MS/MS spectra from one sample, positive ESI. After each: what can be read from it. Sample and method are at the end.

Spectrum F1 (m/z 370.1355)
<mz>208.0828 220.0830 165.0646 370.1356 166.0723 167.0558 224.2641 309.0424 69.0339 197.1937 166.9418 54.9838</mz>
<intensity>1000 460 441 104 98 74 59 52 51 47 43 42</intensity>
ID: Neutral losses: C6H10O5 to 208.0828. Small ions: 166.0723 C6H8N5O+, 69.0339 C4H5O+. Formula candidates: C14H20N5O7+ (score 0.47, explains 68%). It comes off at 1.5 min.

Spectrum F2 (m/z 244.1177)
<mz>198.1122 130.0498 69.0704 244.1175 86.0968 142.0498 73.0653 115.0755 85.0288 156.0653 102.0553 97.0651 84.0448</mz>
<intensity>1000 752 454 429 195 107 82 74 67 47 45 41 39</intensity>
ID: C11H18NO5+; most likely C11H17NO5 as [M+H]+. No structure assigned. Class: Carboxylic acids and derivatives. It comes off at 2.1 min.
Fragment ions: 69.0704: C5H9+; 73.0653: C4H9O+; 85.0288: C4H5O2+; 86.0968: C5H12N+; 97.0651: C6H9O+; 102.0553: C4H8NO2+; 115.0755: C6H11O2+; 130.0498: C5H8NO3+; 142.0498: C6H8NO3+; 156.0653: C7H10NO3+; 198.1122: C10H16NO3+; 244.1175: C11H18NO5+ precursor

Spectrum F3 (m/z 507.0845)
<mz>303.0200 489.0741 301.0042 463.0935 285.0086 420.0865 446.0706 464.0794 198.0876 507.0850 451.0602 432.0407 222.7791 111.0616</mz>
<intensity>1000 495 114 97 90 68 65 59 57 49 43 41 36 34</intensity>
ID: Neutral losses: H2O to 489.0741. It comes off at 2.9 min.

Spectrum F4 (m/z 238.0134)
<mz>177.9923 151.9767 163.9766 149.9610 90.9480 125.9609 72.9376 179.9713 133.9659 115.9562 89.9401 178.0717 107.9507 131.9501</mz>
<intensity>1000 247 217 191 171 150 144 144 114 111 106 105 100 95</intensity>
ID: Likely inorganic or metal-containing ion. It comes off at 1.9 min.

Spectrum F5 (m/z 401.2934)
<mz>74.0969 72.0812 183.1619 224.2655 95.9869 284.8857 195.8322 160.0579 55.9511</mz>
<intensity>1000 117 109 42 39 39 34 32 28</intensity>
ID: Small ions: 74.0969 C4H12N+, 72.0812 C4H10N+. It comes off at 2.3 min.

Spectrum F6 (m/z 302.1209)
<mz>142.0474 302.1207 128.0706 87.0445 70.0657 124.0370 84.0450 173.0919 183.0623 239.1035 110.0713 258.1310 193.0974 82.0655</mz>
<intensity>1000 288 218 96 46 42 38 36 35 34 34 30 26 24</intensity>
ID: C11H21NNaO7+; most likely C11H21NO7 as [M+Na]+. No structure assigned. Another ion of the same compound would help confirm this. It comes off at 0.9 min.
Fragment ions: 70.0657: C4H8N+; 87.0445: C4H7O2+; 124.0370: C4H7NNaO2+; 128.0706: C6H10NO2+; 142.0474: C4H9NNaO3+; 302.1207: C11H21NNaO7+ precursor

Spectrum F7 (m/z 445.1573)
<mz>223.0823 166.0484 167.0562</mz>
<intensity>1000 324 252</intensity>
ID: Best ion formula, uncertain: C18H21N8O6+. It comes off at 3.0 min.
Fragment ions: 166.0484: C6H6N4O2+•; 167.0562: C6H7N4O2+; 223.0823: C9H11N4O3+

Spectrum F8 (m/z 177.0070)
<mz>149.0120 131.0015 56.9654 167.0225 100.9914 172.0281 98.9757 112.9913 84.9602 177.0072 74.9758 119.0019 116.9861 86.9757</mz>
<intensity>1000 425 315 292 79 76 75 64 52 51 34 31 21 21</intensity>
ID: Probably not a sample metabolite as such: calcium adduct ion, CaC4H9O5+. It comes off at 0.8 min.

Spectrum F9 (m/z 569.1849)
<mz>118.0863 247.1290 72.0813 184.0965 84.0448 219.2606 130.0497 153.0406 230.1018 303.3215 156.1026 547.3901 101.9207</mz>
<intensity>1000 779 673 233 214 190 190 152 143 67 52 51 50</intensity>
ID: Small ions: 130.0497 C5H8NO3+, 118.0863 C5H12NO2+, 84.0448 C4H6NO+, 72.0813 C4H10N+. Formula candidates: C20H34N4O13P+ (score 0.11, explains 78%). It comes off at 1.3 min.

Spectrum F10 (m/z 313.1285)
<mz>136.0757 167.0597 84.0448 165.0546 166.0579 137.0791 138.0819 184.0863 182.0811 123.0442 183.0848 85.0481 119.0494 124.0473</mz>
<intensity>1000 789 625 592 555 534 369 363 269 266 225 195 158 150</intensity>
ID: Neutral losses: C5H7NO3 to 184.0863. Small ions: 136.0757 C8H10NO+, 123.0442 C7H7O2+, 84.0448 C4H6NO+. It comes off at 1.7 min.

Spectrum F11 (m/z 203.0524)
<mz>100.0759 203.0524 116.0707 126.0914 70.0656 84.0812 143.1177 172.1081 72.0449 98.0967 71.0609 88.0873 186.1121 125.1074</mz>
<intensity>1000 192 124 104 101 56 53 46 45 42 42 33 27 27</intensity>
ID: Unknown. It comes off at 1.0 min.

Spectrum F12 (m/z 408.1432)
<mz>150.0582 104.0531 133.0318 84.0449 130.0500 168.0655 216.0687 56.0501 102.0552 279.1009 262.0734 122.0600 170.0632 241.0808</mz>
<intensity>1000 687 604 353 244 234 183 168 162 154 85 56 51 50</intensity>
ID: [M+H]+ of C15H25N3O8S; best candidate, uncertain: gamma-Glutamyl-gamma-glutamyl-methionine, CSCCC(NC(=O)CCC(NC(=O)CCC(N)C(=O)O)C(=O)O)C(=O)O. Class: Carboxylic acids and derivatives. It comes off at 1.8 min.
Fragment ions: 56.0501: C3H6N+; 84.0449: C4H6NO+; 102.0552: C4H8NO2+; 104.0531: C4H10NS+; 122.0600: C7H8NO+; 130.0500: C5H8NO3+; 133.0318: C5H9O2S+; 150.0582: C5H12NO2S+; 168.0655: C8H10NO3+; 170.0632: C8H12NOS+; 216.0687: C9H14NO3S+; 279.1009: C10H19N2O5S+
Structure candidates for C15H25N3O8S [M+H]+, most likely first: 0.53 gamma-Glutamyl-gamma-glutamyl-methionine, CSCCC(NC(=O)CCC(NC(=O)CCC(N)C(=O)O)C(=O)O)C(=O)O; 0.47 other

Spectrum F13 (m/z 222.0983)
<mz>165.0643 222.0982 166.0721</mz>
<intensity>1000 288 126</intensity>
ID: [M+H]+ of C9H11N5O2; best candidate, uncertain: Isosepiapterin, CCC(=O)C1=Nc2c([nH]c(N)nc2=O)NC1. It comes off at 3.3 min.
Fragment ions: 165.0643: C6H7N5O+•; 166.0721: C6H8N5O+; 222.0982: C9H12N5O2+ precursor
Structure candidates, most likely first: 0.54 Isosepiapterin, CCC(=O)C1=Nc2c([nH]c(N)nc2=O)NC1 as [M+H]+; 0.03 Dihydrobiopterin, CC(O)C(O)C1=Nc2c([nH]c(N)nc2=O)NC1 as [M+H-H2O]+; 0.43 other

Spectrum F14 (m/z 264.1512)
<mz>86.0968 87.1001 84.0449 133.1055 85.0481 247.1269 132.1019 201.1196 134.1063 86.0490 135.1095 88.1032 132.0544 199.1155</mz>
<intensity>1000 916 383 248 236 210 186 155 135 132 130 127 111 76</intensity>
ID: Neutral losses: C5H7NO3 to 135.1095. Small ions: 86.0968 C5H12N+. It comes off at 2.1 min.

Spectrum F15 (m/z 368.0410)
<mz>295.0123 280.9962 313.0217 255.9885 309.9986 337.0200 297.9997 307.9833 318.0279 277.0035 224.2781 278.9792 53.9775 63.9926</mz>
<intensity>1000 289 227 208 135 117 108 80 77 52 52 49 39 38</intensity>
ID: Formula candidates: C13H15NNaO8S+ (score 0.24, explains 68%). It comes off at 2.9 min.

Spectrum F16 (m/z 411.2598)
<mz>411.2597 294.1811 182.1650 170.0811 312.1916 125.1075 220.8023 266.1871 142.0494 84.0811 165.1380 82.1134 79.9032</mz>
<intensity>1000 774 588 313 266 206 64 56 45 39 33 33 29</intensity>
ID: Best ion formula, uncertain: C20H35N4O5+. It comes off at 1.3 min.
Fragment ions: 84.0811: C5H10N+; 125.1075: C7H13N2+; 142.0494: C6H8NO3+; 165.1380: C10H17N2+; 170.0811: C8H12NO3+; 182.1650: C10H20N3+; 266.1871: C14H24N3O2+; 294.1811: C15H24N3O3+; 312.1916: C15H26N3O4+; 411.2597: C20H35N4O5+ precursor

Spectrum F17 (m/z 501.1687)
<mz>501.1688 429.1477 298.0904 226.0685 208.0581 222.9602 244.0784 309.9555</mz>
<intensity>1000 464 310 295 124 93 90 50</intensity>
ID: Likely (NAG)(anNAM)-None, CC(=O)NC1C(OC2C3COC(O3)C(NC(C)=O)C2OC(C)C(=O)O)OC(CO)C(O)C1O (C19H30N2O12, [M+Na]+). It comes off at 1.5 min.
Fragment ions: 208.0581: C8H11NNaO4+; 226.0685: C8H13NNaO5+; 244.0784: C8H15NNaO6+; 298.0904: C11H17NNaO7+; 429.1477: C16H26N2NaO10+; 501.1688: C19H30N2NaO12+ precursor
Structure candidates for C19H30N2O12 [M+Na]+, most likely first: 0.76 (NAG)(anNAM)-None, CC(=O)NC1C(OC2C3COC(O3)C(NC(C)=O)C2OC(C)C(=O)O)OC(CO)C(O)C1O; 0.24 other

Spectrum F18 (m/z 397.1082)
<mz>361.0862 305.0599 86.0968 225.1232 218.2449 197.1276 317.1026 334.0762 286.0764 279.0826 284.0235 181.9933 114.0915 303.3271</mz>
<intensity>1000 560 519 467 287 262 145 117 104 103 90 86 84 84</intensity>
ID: Small ions: 114.0915 C6H12NO+, 86.0968 C5H12N+. It comes off at 2.4 min.

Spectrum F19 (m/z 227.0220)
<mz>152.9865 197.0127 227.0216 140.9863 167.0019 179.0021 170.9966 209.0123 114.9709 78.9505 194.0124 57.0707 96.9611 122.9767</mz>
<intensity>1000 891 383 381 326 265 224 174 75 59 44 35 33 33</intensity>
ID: Likely metal adduct ion. It comes off at 0.3 min.

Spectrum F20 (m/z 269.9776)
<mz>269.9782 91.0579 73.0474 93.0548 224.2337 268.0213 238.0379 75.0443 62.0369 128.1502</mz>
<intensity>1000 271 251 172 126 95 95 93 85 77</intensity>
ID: Likely siloxane background ion. A better scan would help confirm this. It comes off at 0.3 min.

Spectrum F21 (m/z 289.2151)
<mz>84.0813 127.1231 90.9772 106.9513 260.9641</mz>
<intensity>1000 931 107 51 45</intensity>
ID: Small ions: 127.1231 C7H15N2+, 84.0813 C5H10N+. Formula candidates: C14H30ClN4+ (score 0.09, explains 72%). It comes off at 0.8 min.

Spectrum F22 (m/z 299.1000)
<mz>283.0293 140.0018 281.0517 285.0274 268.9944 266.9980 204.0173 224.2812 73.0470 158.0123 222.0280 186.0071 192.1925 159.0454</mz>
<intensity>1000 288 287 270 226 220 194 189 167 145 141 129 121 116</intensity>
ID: Ion formula C11H20KN2O5+; adduct and structure open. Another ion of the same compound would help confirm this. It comes off at 2.5 min.

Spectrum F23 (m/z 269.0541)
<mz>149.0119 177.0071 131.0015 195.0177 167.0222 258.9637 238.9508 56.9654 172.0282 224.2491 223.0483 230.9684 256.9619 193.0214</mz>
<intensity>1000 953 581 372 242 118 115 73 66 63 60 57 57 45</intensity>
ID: Likely metal adduct ion. It comes off at 0.8 min.

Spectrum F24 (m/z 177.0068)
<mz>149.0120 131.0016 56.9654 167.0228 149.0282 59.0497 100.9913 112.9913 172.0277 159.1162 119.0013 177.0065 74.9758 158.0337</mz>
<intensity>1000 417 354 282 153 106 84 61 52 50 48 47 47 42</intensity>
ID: Probably not a sample metabolite as such: calcium adduct ion, CaC4H9O5+. It comes off at 3.2 min.

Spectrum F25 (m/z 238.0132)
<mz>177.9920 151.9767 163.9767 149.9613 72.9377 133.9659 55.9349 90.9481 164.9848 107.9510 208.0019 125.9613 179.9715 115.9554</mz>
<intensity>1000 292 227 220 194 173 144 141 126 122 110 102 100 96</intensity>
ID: Likely inorganic or metal-containing ion. It comes off at 3.5 min.

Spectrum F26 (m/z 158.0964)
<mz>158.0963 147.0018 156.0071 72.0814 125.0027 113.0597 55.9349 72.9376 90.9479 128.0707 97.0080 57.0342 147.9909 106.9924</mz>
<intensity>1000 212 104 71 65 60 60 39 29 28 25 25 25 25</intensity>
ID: Not annotated. It comes off at 3.8 min.

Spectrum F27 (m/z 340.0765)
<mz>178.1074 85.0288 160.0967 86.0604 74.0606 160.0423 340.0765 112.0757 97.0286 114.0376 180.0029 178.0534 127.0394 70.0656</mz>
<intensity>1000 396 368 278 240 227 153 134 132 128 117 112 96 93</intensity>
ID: Small ions: 160.0967 C7H14NO3+, 127.0394 C6H7O3+, 112.0757 C6H10NO+, 97.0286 C5H5O2+, 86.0604 C4H8NO+, 85.0288 C4H5O2+, 70.0656 C4H8N+. It comes off at 1.0 min.

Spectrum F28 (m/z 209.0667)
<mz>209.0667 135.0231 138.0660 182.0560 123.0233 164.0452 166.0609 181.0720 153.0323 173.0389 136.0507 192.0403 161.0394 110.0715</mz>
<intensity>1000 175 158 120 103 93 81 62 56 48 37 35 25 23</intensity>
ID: C8H9N4O3+; most likely C8H8N4O3 as [M+H]+. No structure assigned. Class: Pteridines and derivatives. It comes off at 2.3 min.
Fragment ions: 110.0715: C5H8N3+; 136.0507: C6H6N3O+; 138.0660: C6H8N3O+; 164.0452: C7H6N3O2+; 166.0609: C7H8N3O2+; 181.0720: C7H9N4O2+; 182.0560: C7H8N3O3+; 192.0403: C8H6N3O3+; 209.0667: C8H9N4O3+ precursor
Structure candidates for C8H8N4O3 [M+H]+, most likely first: 0.21 6,8-dimethyl-1H-pteridine-2,4,7-trione, Cc1nc2c(=O)[nH]c(=O)[nH]c2n(C)c1=O; 0.18 6-ethyl-1,8-dihydropteridine-2,4,7-trione, CCc1nc2c(=O)[nH]c(=O)[nH]c2[nH]c1=O; 0.05 1,6-dimethyl-8H-pteridine-2,4,7-trione, Cc1nc2c(=O)[nH]c(=O)n(C)c2[nH]c1=O; 0.56 other

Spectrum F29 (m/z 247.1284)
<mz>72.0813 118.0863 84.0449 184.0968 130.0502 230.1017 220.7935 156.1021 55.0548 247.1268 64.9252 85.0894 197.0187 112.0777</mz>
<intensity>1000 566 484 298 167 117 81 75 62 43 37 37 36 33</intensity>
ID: Likely gamma-glutamylvaline, CC(C)C(NC(=O)CCC(N)C(=O)O)C(=O)O (C10H18N2O5, [M+H]+). Class: Carboxylic acids and derivatives. It comes off at 2.5 min.
Fragment ions: 55.0548: C4H7+; 72.0813: C4H10N+ valine immonium; 84.0449: C4H6NO+; 118.0863: C5H12NO2+; 130.0502: C5H8NO3+; 156.1021: C8H14NO2+; 184.0968: C9H14NO3+; 230.1017: C10H16NO5+; 247.1268: C10H19N2O5+ precursor
Structure candidates for C10H18N2O5 [M+H]+, most likely first: 0.71 gamma-glutamylvaline, CC(C)C(NC(=O)CCC(N)C(=O)O)C(=O)O; 0.04 2-amino-5-[[(1S)-1-carboxybutyl]amino]-5-oxopentanoic acid, CCCC(NC(=O)CCC(N)C(=O)O)C(=O)O; 0.25 other

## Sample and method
Species: Synechococcus elongatus
Acquired on: Q Exactive HF
Preparation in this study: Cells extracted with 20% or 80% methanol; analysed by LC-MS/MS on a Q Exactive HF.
Genotype: cutA knockout
Extract: 20% methanol
Strain: PCC 7942
Study: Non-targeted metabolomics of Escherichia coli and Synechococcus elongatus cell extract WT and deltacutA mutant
Tags: CutA, PII-like
